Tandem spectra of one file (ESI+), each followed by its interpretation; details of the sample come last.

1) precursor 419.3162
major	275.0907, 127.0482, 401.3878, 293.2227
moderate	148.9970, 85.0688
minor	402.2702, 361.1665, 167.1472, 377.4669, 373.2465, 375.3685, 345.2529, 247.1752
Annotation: Tentative composition C26H43O4+. This scan alone may not settle the call. Some main peaks are unassigned, so the spectrum may be mixed. Retention 83.5 min.

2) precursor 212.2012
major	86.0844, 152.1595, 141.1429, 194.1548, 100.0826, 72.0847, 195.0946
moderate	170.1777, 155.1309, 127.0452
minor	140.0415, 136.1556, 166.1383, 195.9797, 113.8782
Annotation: Tentative composition C13H26NO+. Some main peaks are unassigned, so the spectrum may be mixed. Retention 84.2 min.

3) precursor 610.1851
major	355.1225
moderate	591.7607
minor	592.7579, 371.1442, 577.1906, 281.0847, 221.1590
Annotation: Likely siloxane background ion. This scan alone may not settle the call. Retention 83.8 min.

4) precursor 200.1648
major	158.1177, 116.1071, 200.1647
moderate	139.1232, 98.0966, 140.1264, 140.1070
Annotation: C11H22NO2+; most likely C11H21NO2 as [M+H]+. No structure assigned. Retention 84.1 min.
Peak assignments: 200.1647 C11H22NO2+ (precursor) | 158.1177 C8H16NO2+ (loss of C3H6) | 140.1070 C8H14NO+ (loss of C3H8O) | 116.1071 C6H14NO+ (loss of C5H8O) | 98.0966 C6H12N+

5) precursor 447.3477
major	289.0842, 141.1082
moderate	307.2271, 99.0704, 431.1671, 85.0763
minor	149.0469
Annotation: Tentative composition C28H47O4+. Some main peaks are unassigned, so the spectrum may be mixed. Retention 83.9 min.

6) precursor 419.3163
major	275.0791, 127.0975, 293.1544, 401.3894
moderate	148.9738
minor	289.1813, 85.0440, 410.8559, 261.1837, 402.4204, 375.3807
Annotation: Tentative composition C26H43O4+. This scan alone may not settle the call. Some main peaks are unassigned, so the spectrum may be mixed. Retention 84.6 min.

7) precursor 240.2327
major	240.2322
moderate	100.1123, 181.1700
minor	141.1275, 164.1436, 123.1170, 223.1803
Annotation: Tentative composition C15H30NO+. Retention 84.4 min.
Peak assignments: 240.2322 C15H30NO+ (precursor) | 141.1275 C9H17O+ (loss of C6H13N) | 123.1170 C9H15+ | 100.1123 C6H14N+

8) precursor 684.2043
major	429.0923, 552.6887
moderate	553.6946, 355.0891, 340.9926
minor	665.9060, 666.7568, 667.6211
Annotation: Likely siloxane background ion. This scan alone may not settle the call. Retention 84.5 min.

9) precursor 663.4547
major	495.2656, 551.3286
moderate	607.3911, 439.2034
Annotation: Likely Tris(2,4-di-tert-butylphenyl)phosphate, CC(C)(C)c1ccc(OP(=O)(Oc2ccc(C(C)(C)C)cc2C(C)(C)C)Oc2ccc(C(C)(C)C)cc2C(C)(C)C)c(C(C)(C)C)c1 or a close isomer (C42H63O4P, [M+H]+). Likely class: Organic phosphoric acids and derivatives. Retention 84.3 min.
Ranked candidates for C42H63O4P [M+H]+: Tris(2,4-di-tert-butylphenyl)phosphate, CC(C)(C)c1ccc(OP(=O)(Oc2ccc(C(C)(C)C)cc2C(C)(C)C)Oc2ccc(C(C)(C)C)cc2C(C)(C)C)c(C(C)(C)C)c1: 0.49 | tris(3,5-ditert-butylphenyl) phosphate, CC(C)(C)c1cc(OP(=O)(Oc2cc(C(C)(C)C)cc(C(C)(C)C)c2)Oc2cc(C(C)(C)C)cc(C(C)(C)C)c2)cc(C(C)(C)C)c1: 0.04 | none of these: 0.47
Peak assignments: 607.3911 C38H56O4P+ (loss of C4H8) | 551.3286 C34H48O4P+ | 495.2656 C30H40O4P+ | 439.2034 C26H32O4P+

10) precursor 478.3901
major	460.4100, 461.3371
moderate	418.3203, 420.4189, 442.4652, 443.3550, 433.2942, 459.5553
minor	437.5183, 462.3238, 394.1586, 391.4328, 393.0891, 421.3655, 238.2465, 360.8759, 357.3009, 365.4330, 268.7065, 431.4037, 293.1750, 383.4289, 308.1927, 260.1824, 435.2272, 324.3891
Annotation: Tentative composition C29H52NO4+. This scan alone may not settle the call. Some main peaks are unassigned, so the spectrum may be mixed. Retention 84.2 min.

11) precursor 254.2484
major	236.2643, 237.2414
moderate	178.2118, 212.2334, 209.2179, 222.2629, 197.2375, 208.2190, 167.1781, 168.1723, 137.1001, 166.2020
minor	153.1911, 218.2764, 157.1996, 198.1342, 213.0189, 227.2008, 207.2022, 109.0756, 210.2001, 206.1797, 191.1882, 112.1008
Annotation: Tentative composition C16H32NO+. Some main peaks are unassigned, so the spectrum may be mixed. Retention 83.8 min.

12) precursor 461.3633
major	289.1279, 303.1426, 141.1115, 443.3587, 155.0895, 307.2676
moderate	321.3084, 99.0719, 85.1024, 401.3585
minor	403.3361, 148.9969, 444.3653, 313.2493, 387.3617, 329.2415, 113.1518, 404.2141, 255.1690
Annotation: Tentative composition C29H49O4+. Some main peaks are unassigned, so the spectrum may be mixed. Retention 83.7 min.

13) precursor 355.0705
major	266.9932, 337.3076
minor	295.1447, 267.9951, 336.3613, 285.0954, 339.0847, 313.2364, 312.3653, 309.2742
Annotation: Likely siloxane background ion. This scan alone may not settle the call. Retention 83.6 min.

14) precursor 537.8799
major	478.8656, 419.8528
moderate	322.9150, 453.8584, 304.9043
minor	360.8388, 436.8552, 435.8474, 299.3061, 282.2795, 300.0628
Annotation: Likely inorganic or metal-containing ion. Retention 84.6 min.

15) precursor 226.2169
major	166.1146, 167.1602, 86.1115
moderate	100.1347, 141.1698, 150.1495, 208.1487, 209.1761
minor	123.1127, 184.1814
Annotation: Tentative composition C14H28NO+. Another ion of the same compound would help confirm this. Some main peaks are unassigned, so the spectrum may be mixed. Retention 84.3 min.

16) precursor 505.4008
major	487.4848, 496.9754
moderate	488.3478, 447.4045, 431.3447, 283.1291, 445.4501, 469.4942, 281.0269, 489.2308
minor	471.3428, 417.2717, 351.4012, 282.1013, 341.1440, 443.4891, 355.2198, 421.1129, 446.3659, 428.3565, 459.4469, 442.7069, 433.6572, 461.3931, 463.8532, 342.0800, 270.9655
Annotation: Tentative composition C30H53N2O4+. This scan alone may not settle the call. Some main peaks are unassigned, so the spectrum may be mixed. Retention 84.6 min.

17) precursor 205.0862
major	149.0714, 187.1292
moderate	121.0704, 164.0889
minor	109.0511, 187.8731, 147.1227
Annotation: Ion formula C12H13O3+; adduct and structure open. This scan alone may not settle the call. Some main peaks are unassigned, so the spectrum may be mixed. Retention 84.3 min.

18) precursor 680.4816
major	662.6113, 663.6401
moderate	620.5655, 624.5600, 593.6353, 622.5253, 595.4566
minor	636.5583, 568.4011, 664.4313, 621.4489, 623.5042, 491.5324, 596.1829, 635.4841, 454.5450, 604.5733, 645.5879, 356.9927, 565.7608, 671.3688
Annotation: Tentative composition C42H67NO4P+. Another ion of the same compound would help confirm this. Some main peaks are unassigned, so the spectrum may be mixed. Retention 84.1 min.

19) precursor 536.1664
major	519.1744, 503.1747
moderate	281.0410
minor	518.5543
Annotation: Likely siloxane background ion. This scan alone may not settle the call. Retention 84.5 min.

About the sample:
Organism: Homo sapiens
MS platform: LTQ Orbitrap Velos
Study design: Lipidomics of primary human lung fibroblasts infected with recombinant MERS coronavirus (icMERS-CoV) or mock-infected, sampled over a 0 to 48 h time course. The design aims to capture host lipid responses to infection.
Sample metadata: method: lipidomics LC-MS/MS, HSST3 column, positive mode; material: primary lung fibroblasts; time: 12 h; treatment: mock infection (control)
Dataset: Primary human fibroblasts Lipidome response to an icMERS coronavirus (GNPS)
